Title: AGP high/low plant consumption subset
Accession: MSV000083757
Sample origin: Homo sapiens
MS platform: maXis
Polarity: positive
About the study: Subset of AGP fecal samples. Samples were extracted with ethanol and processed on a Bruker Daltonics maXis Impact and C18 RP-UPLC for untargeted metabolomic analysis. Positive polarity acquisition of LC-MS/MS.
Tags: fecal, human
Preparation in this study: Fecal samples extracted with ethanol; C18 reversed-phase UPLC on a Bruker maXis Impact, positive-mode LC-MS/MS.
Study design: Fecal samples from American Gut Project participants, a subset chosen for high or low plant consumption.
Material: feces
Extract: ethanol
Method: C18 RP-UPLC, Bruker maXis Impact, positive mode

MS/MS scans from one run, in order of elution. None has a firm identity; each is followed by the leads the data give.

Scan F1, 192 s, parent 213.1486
75.0357/0.06 79.0554/0.06 81.0697/0.19[C6H9+] 83.0860/0.06[C6H11+] 93.0614/0.09 93.0780/0.09 95.0862/1.00[C7H11+] 96.0888/0.07 97.0653/0.07[C6H9O+] 97.0982/0.06
104.8642/0.07 107.0850/0.28[C8H11+] 109.1004/0.06[C8H13+] 135.1168/0.22[C10H15+ (loss of C2H6O3)] 136.1191/0.07 141.0552/0.15[C7H9O3+ (loss of C5H12)] 149.1355/0.07 153.1268/0.33[C10H17O+ (loss of C2H4O2)] 154.1262/0.07 171.1327/0.08
177.1183/0.07 187.1491/0.05 195.1167/0.11 213.1511/0.14[C12H21O3+ (precursor)]
What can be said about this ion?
Ion C12H21O3+, likely [M+H]+ of C12H20O3; structure open.

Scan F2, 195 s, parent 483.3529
80.0574/0.08 81.0680/0.09 85.0642/0.06[C5H9O+] 87.0432/0.05[C4H7O2+] 89.0587/0.07 99.0831/0.06 109.1036/0.13 115.0755/0.11[C6H11O2+] 117.0698/0.06[C9H9+] 117.0905/1.00[C6H13O2+]
128.0175/0.06 130.0612/0.05 133.1030/0.08 171.0448/0.05 175.1339/0.67[C9H19O3+] 177.1097/0.06 179.1021/0.08 180.1070/0.05 182.0951/0.09 191.0850/0.08
226.1608/0.05 253.1012/0.06 266.1410/0.16 268.1328/0.07 440.2478/0.05 480.2335/0.07 481.1950/0.08 481.2630/0.39
Which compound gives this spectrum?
Likely PPG (8), CC(O)COC(C)COC(C)COC(C)COC(C)COC(C)COC(C)COC(C)CO (C24H50O9, [M+H]+). Class: Organooxygen compounds.
Ranked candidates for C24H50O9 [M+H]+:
0.83 PPG (8), CC(O)COC(C)COC(C)COC(C)COC(C)COC(C)COC(C)COC(C)CO
0.04 CC(O)COC(C)COC(C)COC(C)COCC(C)OCC(C)OCC(C)OCC(C)O
0.13 something else

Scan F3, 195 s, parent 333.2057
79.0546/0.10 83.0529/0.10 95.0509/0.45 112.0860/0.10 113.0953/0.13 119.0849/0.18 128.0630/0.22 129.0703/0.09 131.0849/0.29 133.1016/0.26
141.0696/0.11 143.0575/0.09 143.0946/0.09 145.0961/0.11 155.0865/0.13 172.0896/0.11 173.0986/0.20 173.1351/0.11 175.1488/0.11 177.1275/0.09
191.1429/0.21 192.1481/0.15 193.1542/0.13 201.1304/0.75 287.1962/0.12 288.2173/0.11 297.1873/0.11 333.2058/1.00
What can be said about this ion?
Ion formula C20H29O4+; adduct and structure open.

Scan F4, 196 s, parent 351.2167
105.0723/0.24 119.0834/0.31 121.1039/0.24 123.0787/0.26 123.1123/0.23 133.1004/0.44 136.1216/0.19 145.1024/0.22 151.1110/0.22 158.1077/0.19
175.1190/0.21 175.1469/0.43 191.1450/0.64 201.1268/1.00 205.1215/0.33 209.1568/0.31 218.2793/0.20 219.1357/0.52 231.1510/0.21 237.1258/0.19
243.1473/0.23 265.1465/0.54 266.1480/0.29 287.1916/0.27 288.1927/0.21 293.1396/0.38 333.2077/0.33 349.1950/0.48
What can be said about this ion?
Ion formula C20H31O5+; adduct and structure open. Much of the strong signal is not assigned to this ion.

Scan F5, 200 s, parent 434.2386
79.0549/0.04[C6H7+] 81.0718/0.12 91.0539/0.10[C7H7+] 93.0725/0.04 95.0488/0.21[C6H7O+] 95.0855/0.04[C7H11+] 96.0530/0.07 97.0576/0.04 105.0712/0.07 107.0689/0.04
119.0853/0.21[C9H11+] 121.0642/0.08[C8H9O+] 133.0977/0.18 135.1150/0.13 137.0964/0.06[C9H13O+] 143.1057/0.09 144.0934/0.04 153.1040/0.04 159.1164/0.18[C12H15+] 175.1350/0.04
177.1268/1.00[C12H17O+] 237.1475/0.29 250.1363/0.04 297.1607/0.17 298.1750/0.07 414.3363/0.05 418.1998/0.07 432.2503/0.04
Best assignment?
Tentative composition C20H36NO9+.

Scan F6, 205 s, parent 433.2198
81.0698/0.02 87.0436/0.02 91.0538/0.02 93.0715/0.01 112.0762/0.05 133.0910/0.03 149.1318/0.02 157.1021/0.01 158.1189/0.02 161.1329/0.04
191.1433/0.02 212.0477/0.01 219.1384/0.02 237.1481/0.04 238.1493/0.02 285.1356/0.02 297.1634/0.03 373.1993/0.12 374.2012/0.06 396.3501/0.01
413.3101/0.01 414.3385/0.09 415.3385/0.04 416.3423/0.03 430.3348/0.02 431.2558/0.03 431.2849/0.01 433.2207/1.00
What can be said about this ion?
Ion formula C22H34NaO7+; adduct and structure open.

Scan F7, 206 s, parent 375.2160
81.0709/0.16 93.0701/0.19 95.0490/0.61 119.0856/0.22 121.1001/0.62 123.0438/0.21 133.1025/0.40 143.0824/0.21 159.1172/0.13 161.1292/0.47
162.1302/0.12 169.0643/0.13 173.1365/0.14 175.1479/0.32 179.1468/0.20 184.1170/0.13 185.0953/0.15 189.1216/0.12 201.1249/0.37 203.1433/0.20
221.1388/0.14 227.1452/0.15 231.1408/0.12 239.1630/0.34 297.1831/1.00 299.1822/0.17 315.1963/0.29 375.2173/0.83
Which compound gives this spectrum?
Ion formula C22H31O5+; adduct and structure open.

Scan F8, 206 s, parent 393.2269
81.0707/0.43[C6H9+] 95.0487/0.87[C6H7O+] 117.0769/0.14 119.0856/0.67[C9H11+] 133.1022/0.26[C10H13+] 135.0804/0.40[C9H11O+] 141.0677/0.16 145.0999/0.35 147.1172/0.16[C11H15+] 149.0195/0.15
155.0716/0.17 157.1065/0.16 159.1176/0.23[C12H15+] 161.0955/0.25[C11H13O+] 175.1489/0.49[C13H19+] 176.1175/0.20 176.1498/0.15 179.0908/0.14[C7H15O5+] 186.1051/0.27[C13H14O+•] 188.1253/0.18
191.1434/1.00[C13H19O+] 203.1390/0.45 219.1371/0.62 241.1786/0.25 242.1734/0.21 287.2005/0.30[C19H27O2+] 315.1968/0.36[C20H27O3+ (loss of C2H6O3)] 335.1447/0.36
Which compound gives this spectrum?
Ion C22H33O6+, likely [M+H]+ of C22H32O6; structure open.
Ranked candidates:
0.08 C=CC1(C)CC(=O)C2(O)C(C)(O1)C(OC(C)=O)C=C1C(C)(C)CCC(O)C12C as [M+H]+
0.05 Isoforskolin, C=CC1(C)CC(=O)C2(O)C(C)(O1)C(O)C(OC(C)=O)C1C(C)(C)CCC(O)C12C as [M+H-H2O]+
0.04 Forskolin, C=CC1(C)CC(=O)C2(O)C(C)(O1)C(OC(C)=O)C(O)C1C(C)(C)CCC(O)C12C as [M+H-H2O]+
0.83 something else

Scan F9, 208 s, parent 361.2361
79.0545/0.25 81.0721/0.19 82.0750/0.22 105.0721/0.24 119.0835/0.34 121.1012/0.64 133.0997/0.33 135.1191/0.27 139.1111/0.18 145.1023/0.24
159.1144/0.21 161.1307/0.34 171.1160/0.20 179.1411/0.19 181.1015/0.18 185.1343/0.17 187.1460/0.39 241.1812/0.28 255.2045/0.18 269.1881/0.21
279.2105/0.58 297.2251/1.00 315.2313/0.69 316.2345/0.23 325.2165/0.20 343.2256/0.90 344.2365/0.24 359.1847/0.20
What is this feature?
Ion C22H33O4+, likely [M+H]+ of C22H32O4; structure open.

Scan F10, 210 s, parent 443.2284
81.0709/0.17[C6H9+] 83.0898/0.11 91.0552/0.23[C7H7+] 93.0701/0.19[C7H9+] 95.0492/0.70[C6H7O+] 105.0745/0.18 107.0824/0.13 117.0692/0.32[C9H9+] 121.0997/0.18 129.0696/0.19[C10H9+]
133.1019/0.18[C10H13+] 143.0870/0.14 145.1014/1.00[C11H13+] 147.1175/0.25[C11H15+] 155.0683/0.13 161.1318/0.21[C12H17+] 179.0935/0.11 185.0962/0.13[C13H13O+] 185.1284/0.38 203.1422/0.99
204.1476/0.12 231.1700/0.13 263.1657/0.33[C16H23O3+] 323.1832/0.12 440.1818/0.14 441.2358/0.11 441.2733/0.12 443.2239/0.13[C22H35O9+ (precursor)]
Annotation?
Tentative composition C22H35O9+.

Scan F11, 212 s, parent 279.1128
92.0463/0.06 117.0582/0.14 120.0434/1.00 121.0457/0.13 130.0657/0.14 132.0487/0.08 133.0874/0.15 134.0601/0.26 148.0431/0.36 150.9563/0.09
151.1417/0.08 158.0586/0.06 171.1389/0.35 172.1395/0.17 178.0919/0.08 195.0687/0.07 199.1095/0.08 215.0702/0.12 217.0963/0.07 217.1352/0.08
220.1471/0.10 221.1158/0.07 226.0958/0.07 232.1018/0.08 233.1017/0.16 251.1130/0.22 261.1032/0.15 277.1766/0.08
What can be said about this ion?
Ion C17H15N2O2+, likely [M+H]+ of C17H14N2O2; structure open.

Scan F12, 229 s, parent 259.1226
95.0860/0.06 104.0493/0.04[C7H6N+] 105.0759/0.06 117.0547/0.06 118.0626/0.04 124.1163/0.07 129.0657/0.08 130.0652/0.56[C9H8N+] 131.0725/0.20[C9H9N+•] 140.0493/0.06[C10H6N+]
142.0657/0.22[C10H8N+] 143.0726/0.11[C10H9N+•] 158.1030/0.06 166.0656/0.06[C12H8N+ (loss of C6H7N)] 184.0954/0.05 190.0854/0.06 194.1093/0.05 203.0816/0.04 216.0863/0.05 217.0039/0.05
219.1110/0.06 231.0961/0.05 243.0895/0.15 245.1034/0.06 255.8769/0.05 256.1000/0.04 256.2211/0.06 259.1223/1.00[C18H15N2+ (precursor)]
Identity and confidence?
Tentative composition C18H15N2+.

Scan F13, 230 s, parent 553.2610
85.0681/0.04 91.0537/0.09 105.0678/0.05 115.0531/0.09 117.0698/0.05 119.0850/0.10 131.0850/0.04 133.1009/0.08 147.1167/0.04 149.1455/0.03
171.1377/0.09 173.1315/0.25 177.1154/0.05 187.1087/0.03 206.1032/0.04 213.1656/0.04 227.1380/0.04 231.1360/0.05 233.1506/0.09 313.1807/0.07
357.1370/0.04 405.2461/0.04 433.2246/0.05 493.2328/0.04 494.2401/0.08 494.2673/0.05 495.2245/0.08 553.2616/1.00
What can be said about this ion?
Tentative composition C26H42NaO11+.

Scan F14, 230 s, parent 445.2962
93.0684/0.18 119.0815/0.09 131.0860/0.10[C10H11+] 143.0853/0.08[C11H11+] 145.1044/0.09 147.1112/0.09 149.1358/0.09 155.0820/0.07 157.1001/0.07 171.1394/0.08
185.0982/0.09 187.1504/0.06 188.1545/0.06 189.1639/0.13[C14H21+] 195.0768/0.07 203.1438/0.07[C14H19O+] 237.1608/0.08 241.1512/0.06 251.1375/0.11 265.1754/0.10
283.1803/0.11 284.1762/0.22[C19H24O2+•] 285.1793/0.13 293.1958/0.06 407.2668/0.06 409.2730/0.16[C27H37O3+ (loss of 2 H2O)] 427.2854/1.00[C27H39O4+ (loss of H2O)] 443.2609/0.06
Annotation?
Tentative composition C27H41O5+.

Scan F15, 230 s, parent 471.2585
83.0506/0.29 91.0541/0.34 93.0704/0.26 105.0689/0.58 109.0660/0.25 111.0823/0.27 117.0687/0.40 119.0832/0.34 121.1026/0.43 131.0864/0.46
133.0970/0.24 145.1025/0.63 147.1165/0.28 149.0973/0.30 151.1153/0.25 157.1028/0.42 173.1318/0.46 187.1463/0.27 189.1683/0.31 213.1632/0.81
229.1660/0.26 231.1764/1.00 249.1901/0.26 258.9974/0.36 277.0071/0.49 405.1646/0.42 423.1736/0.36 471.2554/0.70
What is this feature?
By mass alone: 147.1165 C11H15+, 133.0970 C5H13N2O2+, 131.0864 C10H11+, 93.0704 C7H9+, 91.0541 C7H7+. Often a marker: 91.0541 (benzyl or tropylium); isomers are possible.

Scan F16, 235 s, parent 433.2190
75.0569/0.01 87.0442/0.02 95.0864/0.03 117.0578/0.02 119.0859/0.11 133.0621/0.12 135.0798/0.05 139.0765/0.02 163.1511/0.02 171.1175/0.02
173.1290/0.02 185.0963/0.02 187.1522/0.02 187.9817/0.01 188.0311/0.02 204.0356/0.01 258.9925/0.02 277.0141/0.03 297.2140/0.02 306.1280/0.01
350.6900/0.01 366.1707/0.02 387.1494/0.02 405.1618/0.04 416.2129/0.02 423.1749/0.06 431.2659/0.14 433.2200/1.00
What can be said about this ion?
Tentative composition C22H34NaO7+.

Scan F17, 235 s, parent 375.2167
81.0721/0.09 83.0492/0.69[C5H7O+] 95.0499/0.70[C6H7O+] 119.0869/0.08 121.1009/0.08[C9H13+] 133.1015/0.12[C10H13+] 150.1065/0.09 161.1333/0.09[C12H17+] 175.1486/0.13[C13H19+] 177.1250/0.14
191.1451/0.22 192.1522/0.08 193.1611/0.12 199.1096/0.11 201.1265/1.00 202.1300/0.10 219.1352/0.11 223.1062/0.09 233.1546/0.18[C15H21O2+] 249.1505/0.09
269.1899/0.09[C19H25O+] 297.1841/0.34[C20H25O2+ (loss of C2H6O3)] 298.1902/0.23 315.1954/0.91[C20H27O3+ (loss of C2H4O2)] 316.1966/0.24 333.2048/0.48 357.2086/0.13 375.2157/0.76[C22H31O5+ (precursor)]
Which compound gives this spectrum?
Ion formula C22H31O5+; adduct and structure open. Another ion of the same compound would help confirm this.

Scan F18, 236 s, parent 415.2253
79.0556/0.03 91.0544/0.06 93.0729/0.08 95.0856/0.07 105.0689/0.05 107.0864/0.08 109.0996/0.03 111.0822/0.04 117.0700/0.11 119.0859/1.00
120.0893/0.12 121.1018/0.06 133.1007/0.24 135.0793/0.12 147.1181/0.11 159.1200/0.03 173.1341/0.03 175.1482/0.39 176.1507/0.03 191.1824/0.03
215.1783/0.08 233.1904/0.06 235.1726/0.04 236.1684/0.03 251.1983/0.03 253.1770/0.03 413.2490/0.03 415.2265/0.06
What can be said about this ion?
By mass alone: 133.1007 C10H13+, 121.1018 C9H13+, 119.0859 C9H11+, 117.0700 C9H9+, 107.0864 C8H11+, 95.0856 C7H11+, 91.0544 C7H7+.

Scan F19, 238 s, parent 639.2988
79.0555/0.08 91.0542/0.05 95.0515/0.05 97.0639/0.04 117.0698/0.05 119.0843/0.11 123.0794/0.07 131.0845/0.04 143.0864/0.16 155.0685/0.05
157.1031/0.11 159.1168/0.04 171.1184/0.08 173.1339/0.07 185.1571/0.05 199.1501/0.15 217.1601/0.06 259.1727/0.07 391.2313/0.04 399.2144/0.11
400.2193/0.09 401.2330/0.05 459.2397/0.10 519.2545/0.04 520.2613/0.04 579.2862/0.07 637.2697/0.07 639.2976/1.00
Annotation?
Tentative composition C30H48NaO13+. This scan alone may not settle the call.
